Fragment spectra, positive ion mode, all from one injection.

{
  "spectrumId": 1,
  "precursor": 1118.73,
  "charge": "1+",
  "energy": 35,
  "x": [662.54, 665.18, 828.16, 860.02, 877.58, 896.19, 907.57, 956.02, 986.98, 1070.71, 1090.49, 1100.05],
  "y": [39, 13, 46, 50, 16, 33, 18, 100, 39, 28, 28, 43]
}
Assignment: Best ion formula, uncertain: C60H96N9O11+. Another ion of the same compound would help confirm this. Retention 27.8 min.

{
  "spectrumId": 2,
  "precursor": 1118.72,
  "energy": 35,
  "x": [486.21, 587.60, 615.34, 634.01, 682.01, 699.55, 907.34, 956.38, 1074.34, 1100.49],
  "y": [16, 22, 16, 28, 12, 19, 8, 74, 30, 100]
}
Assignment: Best ion formula, uncertain: C60H96N9O11+. Another ion of the same compound would help confirm this. Retention 27.6 min.

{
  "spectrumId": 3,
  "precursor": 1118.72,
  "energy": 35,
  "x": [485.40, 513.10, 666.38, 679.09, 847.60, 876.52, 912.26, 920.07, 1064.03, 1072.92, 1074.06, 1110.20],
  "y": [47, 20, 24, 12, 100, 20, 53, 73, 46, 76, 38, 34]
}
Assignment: Best ion formula, uncertain: C60H96N9O11+. Another ion of the same compound would help confirm this. Retention 27.7 min.

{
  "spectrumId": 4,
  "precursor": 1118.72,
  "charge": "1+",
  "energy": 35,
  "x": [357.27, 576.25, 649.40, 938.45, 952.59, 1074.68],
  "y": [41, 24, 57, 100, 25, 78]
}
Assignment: Best ion formula, uncertain: C60H96N9O11+. Another ion of the same compound would help confirm this. Estimated probability 0.73. Retention 27.8 min.

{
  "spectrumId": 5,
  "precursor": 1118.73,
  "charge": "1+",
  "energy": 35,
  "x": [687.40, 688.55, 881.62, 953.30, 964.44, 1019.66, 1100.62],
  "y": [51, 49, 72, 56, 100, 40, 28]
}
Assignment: Best ion formula, uncertain: C60H96N9O11+. Another ion of the same compound would help confirm this. Estimated probability 0.66. Retention 27.8 min.

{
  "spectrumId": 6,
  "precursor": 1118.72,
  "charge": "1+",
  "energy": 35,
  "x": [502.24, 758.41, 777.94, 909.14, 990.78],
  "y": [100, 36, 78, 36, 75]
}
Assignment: Best ion formula, uncertain: C60H96N9O11+. Another ion of the same compound would help confirm this. Retention 27.7 min.

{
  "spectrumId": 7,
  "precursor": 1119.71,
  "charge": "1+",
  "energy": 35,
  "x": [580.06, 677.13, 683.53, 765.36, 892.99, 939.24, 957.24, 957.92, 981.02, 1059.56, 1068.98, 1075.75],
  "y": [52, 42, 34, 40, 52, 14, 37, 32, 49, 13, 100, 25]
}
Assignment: Best ion formula, uncertain: C60H95N8O12+. Another ion of the same compound would help confirm this. Retention 27.9 min.

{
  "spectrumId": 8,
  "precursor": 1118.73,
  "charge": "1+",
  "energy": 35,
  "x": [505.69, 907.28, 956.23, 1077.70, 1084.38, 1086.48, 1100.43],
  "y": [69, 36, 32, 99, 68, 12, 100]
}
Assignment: Best ion formula, uncertain: C60H96N9O11+. Another ion of the same compound would help confirm this. Retention 27.6 min.

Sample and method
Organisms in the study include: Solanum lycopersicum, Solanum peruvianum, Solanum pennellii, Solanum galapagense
Mass spectrometer: LTQ-FT (Thermo Fisher Scientific)
This injection: cultivar: LA0372; organism: Solanum peruvianum; tissue: fruit
Dataset: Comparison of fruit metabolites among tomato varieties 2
